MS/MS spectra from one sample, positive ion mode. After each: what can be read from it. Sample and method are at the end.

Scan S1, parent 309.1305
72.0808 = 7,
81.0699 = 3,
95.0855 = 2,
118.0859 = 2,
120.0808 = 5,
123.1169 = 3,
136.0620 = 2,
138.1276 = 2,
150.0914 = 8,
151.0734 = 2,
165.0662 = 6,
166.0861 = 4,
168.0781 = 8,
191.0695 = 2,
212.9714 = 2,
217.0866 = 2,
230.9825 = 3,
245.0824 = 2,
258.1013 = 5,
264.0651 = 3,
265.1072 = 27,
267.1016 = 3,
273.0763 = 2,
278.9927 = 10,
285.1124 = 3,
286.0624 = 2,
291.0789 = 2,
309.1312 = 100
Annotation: Fragments with one fitting formula: 150.0914 C9H12NO+, 138.1276 C9H16N+, 136.0620 C5H6N5+, 123.1169 C9H15+, 120.0808 C8H10N+, 118.0859 C5H12NO2+, 95.0855 C7H11+, 81.0699 C6H9+, 72.0808 C4H10N+. Commonly read as 120.0808 (phenylalanine immonium), though other structures fit. No formula scored well. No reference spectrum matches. It comes off at 3.5 min.

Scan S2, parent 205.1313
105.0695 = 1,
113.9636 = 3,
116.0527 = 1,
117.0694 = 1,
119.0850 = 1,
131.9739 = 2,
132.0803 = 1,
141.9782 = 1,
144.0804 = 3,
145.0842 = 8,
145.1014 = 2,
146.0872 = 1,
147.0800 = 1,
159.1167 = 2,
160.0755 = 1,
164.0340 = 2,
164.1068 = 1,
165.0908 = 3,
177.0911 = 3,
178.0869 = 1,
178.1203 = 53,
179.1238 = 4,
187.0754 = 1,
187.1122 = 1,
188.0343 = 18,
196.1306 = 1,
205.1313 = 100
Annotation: Ion formula C10H18N2NaO+; adduct and structure open. A better scan would help confirm this. It comes off at 3.5 min.
Annotated peaks: 178.1203 = C9H17NNaO+; 205.1313 = precursor

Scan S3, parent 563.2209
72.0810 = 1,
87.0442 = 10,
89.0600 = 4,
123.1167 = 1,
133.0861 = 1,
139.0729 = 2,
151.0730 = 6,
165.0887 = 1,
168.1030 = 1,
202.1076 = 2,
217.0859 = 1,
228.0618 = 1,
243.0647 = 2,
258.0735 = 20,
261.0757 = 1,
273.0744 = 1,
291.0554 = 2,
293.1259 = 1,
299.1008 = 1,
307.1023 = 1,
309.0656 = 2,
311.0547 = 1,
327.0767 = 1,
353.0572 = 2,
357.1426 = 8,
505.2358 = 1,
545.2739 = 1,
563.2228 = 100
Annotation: Fragments with one fitting formula: 133.0861 C6H13O3+, 123.1167 C9H15+, 89.0600 C4H9O2+, 87.0442 C4H7O2+, 72.0810 C4H10N+. Commonly read as 89.0600 (polyethylene glycol unit), though other structures fit. No formula scored well. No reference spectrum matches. It comes off at 3.5 min.

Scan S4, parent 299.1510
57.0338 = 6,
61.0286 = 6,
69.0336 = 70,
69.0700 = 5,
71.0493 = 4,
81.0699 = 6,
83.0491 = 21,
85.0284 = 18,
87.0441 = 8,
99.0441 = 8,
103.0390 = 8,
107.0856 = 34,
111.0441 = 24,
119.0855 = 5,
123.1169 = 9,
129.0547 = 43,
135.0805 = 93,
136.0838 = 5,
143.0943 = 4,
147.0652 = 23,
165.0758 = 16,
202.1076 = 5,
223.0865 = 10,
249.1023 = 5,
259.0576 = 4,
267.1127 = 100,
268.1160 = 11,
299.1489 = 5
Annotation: Fragments with one fitting formula: 165.0758 C6H13O5+, 135.0805 C9H11O+, 123.1169 C9H15+, 119.0855 C9H11+, 111.0441 C6H7O2+, 107.0856 C8H11+, 99.0441 C5H7O2+, 87.0441 C4H7O2+, 85.0284 C4H5O2+, 83.0491 C5H7O+, 81.0699 C6H9+, 69.0700 C5H9+, 69.0336 C4H5O+, 61.0286 C2H5O2+, 57.0338 C3H5O+. No formula scored well. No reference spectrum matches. It comes off at 3.4 min.

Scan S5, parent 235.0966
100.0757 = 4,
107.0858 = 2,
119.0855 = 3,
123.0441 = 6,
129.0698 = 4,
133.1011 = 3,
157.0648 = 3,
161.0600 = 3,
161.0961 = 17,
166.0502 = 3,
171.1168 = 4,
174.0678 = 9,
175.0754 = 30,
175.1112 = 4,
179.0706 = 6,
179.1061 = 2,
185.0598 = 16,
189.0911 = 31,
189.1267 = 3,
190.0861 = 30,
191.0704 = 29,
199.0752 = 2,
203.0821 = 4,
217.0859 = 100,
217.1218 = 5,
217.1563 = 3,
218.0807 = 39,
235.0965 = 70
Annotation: C13H15O4+; most likely C13H14O4 as [M+H]+. No structure assigned. It comes off at 3.6 min.
Annotated peaks: 123.0441 = C7H7O2+; 129.0698 = C10H9+; 161.0961 = C11H13O+; 175.0754 = C11H11O2+; 179.0706 = C10H11O3+; 185.0598 = C12H9O2+; 189.0911 = C12H13O2+; 191.0704 = C11H11O3+; 217.0859 = C13H13O3+; 235.0965 = precursor

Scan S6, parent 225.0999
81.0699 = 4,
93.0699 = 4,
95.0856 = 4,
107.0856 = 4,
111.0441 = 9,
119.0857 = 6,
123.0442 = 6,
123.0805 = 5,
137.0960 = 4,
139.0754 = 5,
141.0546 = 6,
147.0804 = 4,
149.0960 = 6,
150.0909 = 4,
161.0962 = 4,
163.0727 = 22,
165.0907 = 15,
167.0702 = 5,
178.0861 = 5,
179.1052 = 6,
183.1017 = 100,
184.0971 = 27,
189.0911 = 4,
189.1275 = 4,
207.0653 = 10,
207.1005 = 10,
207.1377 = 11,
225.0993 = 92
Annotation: Fragments with one fitting formula: 149.0960 C10H13O+, 123.0805 C8H11O+, 119.0857 C9H11+. No formula scored well. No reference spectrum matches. It comes off at 3.5 min.

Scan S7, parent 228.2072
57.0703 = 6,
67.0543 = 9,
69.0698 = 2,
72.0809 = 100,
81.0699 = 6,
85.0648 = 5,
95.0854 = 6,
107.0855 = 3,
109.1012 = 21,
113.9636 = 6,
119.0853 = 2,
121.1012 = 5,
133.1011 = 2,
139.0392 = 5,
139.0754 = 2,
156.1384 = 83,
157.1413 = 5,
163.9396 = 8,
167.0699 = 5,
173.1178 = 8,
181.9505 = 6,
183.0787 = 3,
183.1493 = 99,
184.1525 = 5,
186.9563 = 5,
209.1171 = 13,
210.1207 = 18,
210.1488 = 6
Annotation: Ion formula C12H26N3O+; adduct and structure open. A better scan would help confirm this. It comes off at 3.5 min.
Annotated peaks: 57.0703 = C4H9+; 67.0543 = C5H7+; 72.0809 = C4H10N+; 81.0699 = C6H9+; 85.0648 = C5H9O+; 95.0854 = C7H11+; 109.1012 = C8H13+; 156.1384 = C9H18NO+; 183.1493 = C10H19N2O+

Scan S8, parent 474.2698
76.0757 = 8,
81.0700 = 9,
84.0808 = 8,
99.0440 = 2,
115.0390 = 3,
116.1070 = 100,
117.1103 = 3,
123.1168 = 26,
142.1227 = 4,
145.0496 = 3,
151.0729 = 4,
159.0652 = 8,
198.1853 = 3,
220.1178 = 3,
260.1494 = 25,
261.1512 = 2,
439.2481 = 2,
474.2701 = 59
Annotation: Ion formula probably C23H40NO9+. It comes off at 3.6 min.
Annotated peaks: 76.0757 = C3H10NO+; 81.0700 = C6H9+; 84.0808 = C5H10N+; 116.1070 = C6H14NO+; 123.1168 = C9H15+; 142.1227 = C8H16NO+; 159.0652 = C7H11O4+; 260.1494 = C12H22NO5+; 474.2701 = precursor

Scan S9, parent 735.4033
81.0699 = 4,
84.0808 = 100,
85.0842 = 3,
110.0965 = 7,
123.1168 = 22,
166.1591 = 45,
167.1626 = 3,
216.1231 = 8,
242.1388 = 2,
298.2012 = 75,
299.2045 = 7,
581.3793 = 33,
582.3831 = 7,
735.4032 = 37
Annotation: Fragments with one fitting formula: 166.1591 C11H20N+, 123.1168 C9H15+, 110.0965 C7H12N+, 84.0808 C5H10N+. Commonly read as 84.0808 (lysine or pipecolate immonium), though other structures fit. No formula scored well. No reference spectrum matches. It comes off at 3.4 min.

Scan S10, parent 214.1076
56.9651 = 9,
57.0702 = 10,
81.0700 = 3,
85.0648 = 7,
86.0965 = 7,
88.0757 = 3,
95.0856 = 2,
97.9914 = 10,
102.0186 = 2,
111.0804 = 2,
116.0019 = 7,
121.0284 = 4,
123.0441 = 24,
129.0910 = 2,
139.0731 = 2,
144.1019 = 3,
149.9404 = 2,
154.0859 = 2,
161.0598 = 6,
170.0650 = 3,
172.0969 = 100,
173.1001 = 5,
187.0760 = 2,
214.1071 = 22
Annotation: C10H16NO4+; most likely C10H15NO4 as [M+H]+. No structure assigned. It comes off at 3.6 min.
Annotated peaks: 57.0702 = C4H9+; 85.0648 = C5H9O+; 86.0965 = C5H12N+; 121.0284 = C7H5O2+; 123.0441 = C7H7O2+; 161.0598 = C10H9O2+; 172.0969 = C8H14NO3+; 214.1071 = precursor

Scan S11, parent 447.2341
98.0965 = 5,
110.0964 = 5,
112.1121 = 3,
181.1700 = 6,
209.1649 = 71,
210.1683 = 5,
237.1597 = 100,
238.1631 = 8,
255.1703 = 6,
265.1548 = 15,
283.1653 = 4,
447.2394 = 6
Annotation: Ion formula probably C20H35N2O9+. Another ion of the same compound would help confirm this. It comes off at 3.5 min.
Annotated peaks: 98.0965 = C6H12N+; 110.0964 = C7H12N+; 181.1700 = C11H21N2+; 209.1649 = C12H21N2O+; 237.1597 = C13H21N2O2+; 255.1703 = C13H23N2O3+; 265.1548 = C14H21N2O3+

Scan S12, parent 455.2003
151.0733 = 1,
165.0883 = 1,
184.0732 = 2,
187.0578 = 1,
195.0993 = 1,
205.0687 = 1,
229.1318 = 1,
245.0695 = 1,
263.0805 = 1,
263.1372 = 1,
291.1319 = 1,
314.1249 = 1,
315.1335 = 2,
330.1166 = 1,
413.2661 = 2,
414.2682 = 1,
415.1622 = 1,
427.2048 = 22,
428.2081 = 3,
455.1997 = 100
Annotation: Ion formula probably C19H32N2NaO9+. It comes off at 3.4 min.
Annotated peaks: 184.0732 = C10H11NNaO+; 187.0578 = C6H12NaO5+; 263.1372 = C12H20N2NaO3+; 291.1319 = C13H20N2NaO4+; 315.1335 = C17H19N2O4+; 427.2048 = C18H32N2NaO8+; 455.1997 = precursor

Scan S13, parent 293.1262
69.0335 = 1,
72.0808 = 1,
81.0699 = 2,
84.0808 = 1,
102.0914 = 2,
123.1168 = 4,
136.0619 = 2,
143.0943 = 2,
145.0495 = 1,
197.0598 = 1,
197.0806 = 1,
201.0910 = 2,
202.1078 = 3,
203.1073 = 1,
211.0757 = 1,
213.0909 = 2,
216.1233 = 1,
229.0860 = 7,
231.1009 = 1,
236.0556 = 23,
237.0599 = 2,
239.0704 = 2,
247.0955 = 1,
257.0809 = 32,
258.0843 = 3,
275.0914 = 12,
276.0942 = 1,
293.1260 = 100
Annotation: Tentatively Quinolactacin A, CCC(C)C1N=C(O)c2c1n(C)c1ccccc1c2=O (C16H18N2O2, [M+Na]+). Likely class: Quinolines and derivatives. It comes off at 3.5 min.
Possible structures for C16H18N2O2 [M+Na]+ (probability): 64% Quinolactacin A, CCC(C)C1N=C(O)c2c1n(C)c1ccccc1c2=O; 5% Quinolactacin E, CC(C)CC1NC(=O)c2c1n(C)c1ccccc1c2=O; 31% something else
Annotated peaks: 81.0699 = C6H9+; 84.0808 = C5H10N+; 102.0914 = C5H12NO+; 123.1168 = C9H15+; 201.0910 = C13H13O2+; 213.0909 = C14H13O2+; 236.0556 = C12H9N2NaO2+•; 293.1260 = precursor

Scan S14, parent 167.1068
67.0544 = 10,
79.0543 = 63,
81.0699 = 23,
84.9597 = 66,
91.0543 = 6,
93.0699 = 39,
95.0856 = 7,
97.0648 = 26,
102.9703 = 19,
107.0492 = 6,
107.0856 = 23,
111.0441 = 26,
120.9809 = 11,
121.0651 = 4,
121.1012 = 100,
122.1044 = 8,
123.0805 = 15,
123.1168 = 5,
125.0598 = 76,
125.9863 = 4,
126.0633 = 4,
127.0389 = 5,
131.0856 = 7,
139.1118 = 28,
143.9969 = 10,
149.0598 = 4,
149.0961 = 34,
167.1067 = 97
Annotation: C10H15O2+; most likely C10H14O2 as [M+H]+. No structure assigned. It comes off at 3.5 min.
Possible structures for C10H14O2 [M+H]+ (probability): 20% Perillic acid, C=C(C)C1CC=C(C(=O)O)CC1; 6% myrtenic acid, CC1(C)C2CC=C(C(=O)O)C1C2; 74% something else
Annotated peaks: 67.0544 = C5H7+; 79.0543 = C6H7+; 81.0699 = C6H9+; 91.0543 = C7H7+; 93.0699 = C7H9+; 95.0856 = C7H11+; 97.0648 = C6H9O+; 107.0492 = C7H7O+; 107.0856 = C8H11+; 111.0441 = C6H7O2+; 121.0651 = C8H9O+; 123.0805 = C8H11O+; 123.1168 = C9H15+; 125.0598 = C7H9O2+; 131.0856 = C10H11+; 139.1118 = C9H15O+; 149.0961 = C10H13O+; 167.1067 = precursor

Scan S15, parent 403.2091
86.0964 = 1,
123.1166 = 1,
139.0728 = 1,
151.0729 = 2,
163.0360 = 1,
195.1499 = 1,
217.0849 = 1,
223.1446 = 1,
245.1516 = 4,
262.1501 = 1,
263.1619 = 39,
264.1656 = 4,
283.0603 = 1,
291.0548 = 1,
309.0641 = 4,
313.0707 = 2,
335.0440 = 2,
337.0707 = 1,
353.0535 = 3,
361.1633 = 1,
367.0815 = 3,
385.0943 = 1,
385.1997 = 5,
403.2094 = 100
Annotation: C21H32NaO6+; most likely C21H32O6 as [M+Na]+. No structure assigned. A better scan would help confirm this. It comes off at 3.5 min.
Annotated peaks: 245.1516 = C14H22NaO2+; 263.1619 = C14H24NaO3+; 385.1997 = C21H30NaO5+; 403.2094 = precursor

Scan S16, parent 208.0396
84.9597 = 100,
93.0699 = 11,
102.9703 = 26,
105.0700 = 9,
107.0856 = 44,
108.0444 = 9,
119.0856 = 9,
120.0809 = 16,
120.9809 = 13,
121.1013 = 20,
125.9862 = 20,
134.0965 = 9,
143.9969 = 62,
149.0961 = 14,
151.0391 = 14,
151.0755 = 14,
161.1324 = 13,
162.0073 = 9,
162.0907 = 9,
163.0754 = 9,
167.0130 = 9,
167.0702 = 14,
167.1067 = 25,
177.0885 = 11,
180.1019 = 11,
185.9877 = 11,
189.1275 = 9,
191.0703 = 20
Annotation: No formula scored well. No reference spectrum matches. It comes off at 3.4 min.

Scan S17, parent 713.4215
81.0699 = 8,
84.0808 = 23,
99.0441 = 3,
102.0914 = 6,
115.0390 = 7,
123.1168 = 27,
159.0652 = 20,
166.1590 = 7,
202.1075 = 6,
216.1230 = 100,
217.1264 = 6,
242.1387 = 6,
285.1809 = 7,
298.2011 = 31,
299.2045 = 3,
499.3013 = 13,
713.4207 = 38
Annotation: Ion formula probably C36H61N2O12+. It comes off at 3.4 min.
Annotated peaks: 81.0699 = C6H9+; 84.0808 = C5H10N+; 102.0914 = C5H12NO+; 115.0390 = C5H7O3+; 123.1168 = C9H15+; 159.0652 = C7H11O4+; 166.1590 = C11H20N+; 202.1075 = C9H16NO4+; 216.1230 = C10H18NO4+; 242.1387 = C12H20NO4+; 285.1809 = C14H25N2O4+; 298.2011 = C16H28NO4+; 499.3013 = C25H43N2O8+; 713.4207 = precursor

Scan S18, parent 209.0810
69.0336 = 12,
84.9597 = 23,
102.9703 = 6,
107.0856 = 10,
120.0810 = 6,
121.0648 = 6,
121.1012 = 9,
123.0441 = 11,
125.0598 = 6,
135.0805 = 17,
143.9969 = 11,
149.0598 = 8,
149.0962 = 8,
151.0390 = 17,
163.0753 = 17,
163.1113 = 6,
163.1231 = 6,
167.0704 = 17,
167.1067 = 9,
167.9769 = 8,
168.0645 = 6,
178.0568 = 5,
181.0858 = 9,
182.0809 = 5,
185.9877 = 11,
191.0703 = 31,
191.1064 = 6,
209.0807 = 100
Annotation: Precursor loses H2O to 191.0703, C2H2O to 167.0704, CH2O2 to 163.0753, C2H2O3 to 135.0805. Fragments with one fitting formula: 167.0704 C9H11O3+, 149.0962 C10H13O+, 135.0805 C9H11O+, 125.0598 C7H9O2+, 123.0441 C7H7O2+, 121.0648 C8H9O+, 107.0856 C8H11+, 69.0336 C4H5O+. No formula scored well. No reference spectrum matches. It comes off at 3.4 min.

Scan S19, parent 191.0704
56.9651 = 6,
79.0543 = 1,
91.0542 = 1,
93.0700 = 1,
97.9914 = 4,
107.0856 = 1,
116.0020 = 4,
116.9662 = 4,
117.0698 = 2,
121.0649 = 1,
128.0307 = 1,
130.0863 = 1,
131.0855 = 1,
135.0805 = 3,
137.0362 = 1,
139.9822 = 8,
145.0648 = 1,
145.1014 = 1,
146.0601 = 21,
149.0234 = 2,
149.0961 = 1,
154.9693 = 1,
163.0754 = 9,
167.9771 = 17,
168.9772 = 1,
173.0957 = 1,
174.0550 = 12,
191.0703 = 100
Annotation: Ion formula probably C11H11O3+. A better scan would help confirm this. It comes off at 3.4 min.

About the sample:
Source: Alternaria
Instrument: Q Exactive
Material: fungal culture extract
Extract: ethyl acetate
Method: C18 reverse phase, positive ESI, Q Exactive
Time: 3 weeks
Project: Chemical and Genetic Fungal Diversity
